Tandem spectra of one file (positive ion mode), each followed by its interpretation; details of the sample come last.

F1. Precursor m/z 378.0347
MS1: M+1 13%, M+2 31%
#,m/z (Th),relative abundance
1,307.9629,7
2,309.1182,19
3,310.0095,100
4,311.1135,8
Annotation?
Likely inorganic or metal-containing ion. A better scan would help confirm this. Retention time: 734 s. CE 35.

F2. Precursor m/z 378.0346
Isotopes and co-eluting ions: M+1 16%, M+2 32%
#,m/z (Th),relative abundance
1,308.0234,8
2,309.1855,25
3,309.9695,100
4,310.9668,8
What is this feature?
Likely inorganic or metal-containing ion. A better scan would help confirm this. Retention time: 735 s. CE 35.

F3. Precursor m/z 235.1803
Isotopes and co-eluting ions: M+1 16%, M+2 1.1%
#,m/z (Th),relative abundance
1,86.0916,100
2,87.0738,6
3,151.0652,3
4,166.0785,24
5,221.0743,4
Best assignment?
Best ion formula, uncertain: C14H23N2O+. Some main peaks are unassigned, so the spectrum may be mixed. Retention time: 742 s. CE 35.

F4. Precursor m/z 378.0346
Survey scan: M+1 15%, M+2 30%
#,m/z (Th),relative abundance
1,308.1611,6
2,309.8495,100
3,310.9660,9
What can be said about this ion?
Likely inorganic or metal-containing ion. A better scan would help confirm this. Retention time: 757 s. CE 35.

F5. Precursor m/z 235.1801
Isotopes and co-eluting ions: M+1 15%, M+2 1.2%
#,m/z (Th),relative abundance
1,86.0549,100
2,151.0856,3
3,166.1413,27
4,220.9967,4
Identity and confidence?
Best ion formula, uncertain: C14H23N2O+. Some main peaks are unassigned, so the spectrum may be mixed. Retention time: 723 s. CE 35.

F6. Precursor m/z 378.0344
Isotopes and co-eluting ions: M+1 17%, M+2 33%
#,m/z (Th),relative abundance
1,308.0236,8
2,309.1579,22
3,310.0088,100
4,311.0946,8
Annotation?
Likely inorganic or metal-containing ion. A better scan would help confirm this. Retention time: 726 s. CE 35.

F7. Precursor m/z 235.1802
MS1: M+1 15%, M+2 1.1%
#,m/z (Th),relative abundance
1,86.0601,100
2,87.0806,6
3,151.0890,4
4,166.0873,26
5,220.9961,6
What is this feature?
Best ion formula, uncertain: C14H23N2O+. Retention time: 748 s. CE 35.

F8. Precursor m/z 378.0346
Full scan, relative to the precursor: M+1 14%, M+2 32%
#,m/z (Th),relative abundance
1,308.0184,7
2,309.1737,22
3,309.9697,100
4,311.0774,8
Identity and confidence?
Likely inorganic or metal-containing ion. A better scan would help confirm this. Retention time: 728 s. CE 35.

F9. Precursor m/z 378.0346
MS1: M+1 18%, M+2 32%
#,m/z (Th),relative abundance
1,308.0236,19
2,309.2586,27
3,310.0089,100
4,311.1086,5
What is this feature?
Likely inorganic or metal-containing ion. A better scan would help confirm this. Retention time: 724 s. CE 35.

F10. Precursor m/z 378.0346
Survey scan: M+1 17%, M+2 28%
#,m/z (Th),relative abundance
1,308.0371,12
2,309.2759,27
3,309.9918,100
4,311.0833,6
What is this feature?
Likely inorganic or metal-containing ion. A better scan would help confirm this. Retention time: 730 s. CE 35.

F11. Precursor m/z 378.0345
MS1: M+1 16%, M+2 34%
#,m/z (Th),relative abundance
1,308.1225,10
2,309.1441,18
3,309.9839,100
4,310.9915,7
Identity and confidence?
Likely inorganic or metal-containing ion. Retention time: 747 s. CE 35.

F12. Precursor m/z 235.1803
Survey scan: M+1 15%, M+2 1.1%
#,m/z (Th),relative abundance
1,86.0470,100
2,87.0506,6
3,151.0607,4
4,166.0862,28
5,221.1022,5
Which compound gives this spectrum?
Best ion formula, uncertain: C14H23N2O+. Retention time: 734 s. CE 35.

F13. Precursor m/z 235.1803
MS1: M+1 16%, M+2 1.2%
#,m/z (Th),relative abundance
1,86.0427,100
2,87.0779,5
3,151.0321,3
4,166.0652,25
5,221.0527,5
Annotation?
Best ion formula, uncertain: C14H23N2O+. Some main peaks are unassigned, so the spectrum may be mixed. Retention time: 732 s. CE 35.

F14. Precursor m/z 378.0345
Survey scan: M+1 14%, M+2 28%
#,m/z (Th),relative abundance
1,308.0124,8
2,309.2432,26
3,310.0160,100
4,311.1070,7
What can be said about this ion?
Likely inorganic or metal-containing ion. A better scan would help confirm this. Retention time: 753 s. CE 35.

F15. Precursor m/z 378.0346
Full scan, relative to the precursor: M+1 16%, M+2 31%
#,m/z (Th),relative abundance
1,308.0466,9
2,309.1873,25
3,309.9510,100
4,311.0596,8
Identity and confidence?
Likely inorganic or metal-containing ion. A better scan would help confirm this. Retention time: 743 s. CE 35.

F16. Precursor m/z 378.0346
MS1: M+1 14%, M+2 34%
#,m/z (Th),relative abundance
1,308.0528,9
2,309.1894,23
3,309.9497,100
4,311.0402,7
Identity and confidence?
Likely inorganic or metal-containing ion. A better scan would help confirm this. Retention time: 737 s. CE 35.

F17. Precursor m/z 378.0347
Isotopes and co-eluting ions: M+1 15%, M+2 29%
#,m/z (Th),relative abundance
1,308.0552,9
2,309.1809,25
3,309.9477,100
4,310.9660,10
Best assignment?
Likely inorganic or metal-containing ion. Retention time: 745 s. CE 35.

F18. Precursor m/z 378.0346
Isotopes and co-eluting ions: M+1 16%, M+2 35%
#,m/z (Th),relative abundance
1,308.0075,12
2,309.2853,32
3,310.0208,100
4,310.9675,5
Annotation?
Likely inorganic or metal-containing ion. A better scan would help confirm this. Retention time: 741 s. CE 35.

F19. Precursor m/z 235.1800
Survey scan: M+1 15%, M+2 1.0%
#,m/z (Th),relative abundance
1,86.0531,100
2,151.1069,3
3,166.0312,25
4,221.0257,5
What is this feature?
Best ion formula, uncertain: C14H23N2O+. A better scan would help confirm this. Some main peaks are unassigned, so the spectrum may be mixed. Retention time: 721 s. CE 35.

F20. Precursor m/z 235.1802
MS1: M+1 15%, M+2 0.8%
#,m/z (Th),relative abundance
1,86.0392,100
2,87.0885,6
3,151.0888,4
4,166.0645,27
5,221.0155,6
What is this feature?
Best ion formula, uncertain: C14H23N2O+. A better scan would help confirm this. Some main peaks are unassigned, so the spectrum may be mixed. Retention time: 728 s. CE 35.

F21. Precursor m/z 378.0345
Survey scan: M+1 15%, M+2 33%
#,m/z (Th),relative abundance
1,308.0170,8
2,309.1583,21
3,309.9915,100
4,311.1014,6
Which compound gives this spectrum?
Likely inorganic or metal-containing ion. A better scan would help confirm this. Retention time: 755 s. CE 35.

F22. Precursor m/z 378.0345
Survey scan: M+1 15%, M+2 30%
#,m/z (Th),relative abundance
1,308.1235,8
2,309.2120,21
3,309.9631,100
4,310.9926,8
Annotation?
Likely inorganic or metal-containing ion. A better scan would help confirm this. Retention time: 758 s. CE 35.

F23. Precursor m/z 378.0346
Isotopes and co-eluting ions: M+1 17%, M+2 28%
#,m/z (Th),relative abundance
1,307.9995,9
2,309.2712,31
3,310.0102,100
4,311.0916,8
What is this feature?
Likely inorganic or metal-containing ion. A better scan would help confirm this. Retention time: 751 s. CE 35.

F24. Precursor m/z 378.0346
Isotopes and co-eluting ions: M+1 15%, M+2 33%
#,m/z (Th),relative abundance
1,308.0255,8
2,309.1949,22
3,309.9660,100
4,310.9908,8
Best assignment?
Likely inorganic or metal-containing ion. A better scan would help confirm this. Retention time: 749 s. CE 35.

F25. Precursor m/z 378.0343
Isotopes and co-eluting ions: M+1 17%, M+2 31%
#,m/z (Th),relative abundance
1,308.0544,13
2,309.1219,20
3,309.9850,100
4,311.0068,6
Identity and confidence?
Likely inorganic or metal-containing ion. Retention time: 722 s. CE 35.

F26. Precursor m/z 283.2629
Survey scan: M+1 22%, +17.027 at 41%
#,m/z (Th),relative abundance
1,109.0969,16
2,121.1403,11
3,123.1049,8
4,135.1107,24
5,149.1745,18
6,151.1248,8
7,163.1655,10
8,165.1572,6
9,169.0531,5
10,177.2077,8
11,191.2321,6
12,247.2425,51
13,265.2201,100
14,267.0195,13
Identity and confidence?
Precursor loses 2 H2O to 247.2425. Best ion formula, uncertain: C18H35O2+. This spectrum alone may not be enough to confirm it. Some main peaks are unassigned, so the spectrum may be mixed. Retention time: 752 s. CE 35.

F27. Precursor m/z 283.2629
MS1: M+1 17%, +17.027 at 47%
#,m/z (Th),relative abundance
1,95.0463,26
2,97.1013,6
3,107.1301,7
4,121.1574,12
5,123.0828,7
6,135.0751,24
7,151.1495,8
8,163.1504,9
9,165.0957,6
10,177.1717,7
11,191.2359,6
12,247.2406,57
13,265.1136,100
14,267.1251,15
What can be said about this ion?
Precursor loses 2 H2O to 247.2406. Best ion formula, uncertain: C18H35O2+. This spectrum alone may not be enough to confirm it. Some main peaks are unassigned, so the spectrum may be mixed. Retention time: 742 s. CE 35.

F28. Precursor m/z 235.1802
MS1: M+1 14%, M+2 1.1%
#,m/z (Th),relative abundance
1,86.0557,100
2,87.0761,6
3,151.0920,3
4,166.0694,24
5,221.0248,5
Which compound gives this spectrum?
Best ion formula, uncertain: C14H23N2O+. A better scan would help confirm this. Some main peaks are unassigned, so the spectrum may be mixed. Retention time: 730 s. CE 35.

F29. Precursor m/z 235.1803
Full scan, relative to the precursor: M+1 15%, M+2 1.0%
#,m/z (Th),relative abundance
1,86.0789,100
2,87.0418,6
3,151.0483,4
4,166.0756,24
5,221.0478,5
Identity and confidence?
Best ion formula, uncertain: C14H23N2O+. Some main peaks are unassigned, so the spectrum may be mixed. Retention time: 725 s. CE 35.

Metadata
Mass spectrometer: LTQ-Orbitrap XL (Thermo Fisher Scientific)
Sample: blank injection
Title: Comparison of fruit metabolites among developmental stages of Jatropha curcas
